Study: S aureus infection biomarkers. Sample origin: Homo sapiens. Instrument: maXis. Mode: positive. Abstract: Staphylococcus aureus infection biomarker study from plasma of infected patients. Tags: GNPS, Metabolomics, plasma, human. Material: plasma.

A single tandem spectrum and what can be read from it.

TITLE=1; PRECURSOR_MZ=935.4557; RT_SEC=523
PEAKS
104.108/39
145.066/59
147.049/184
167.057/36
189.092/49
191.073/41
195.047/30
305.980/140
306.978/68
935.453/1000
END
Low-mass fragments fit 104.108 C5H14NO+. No confident formula. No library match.
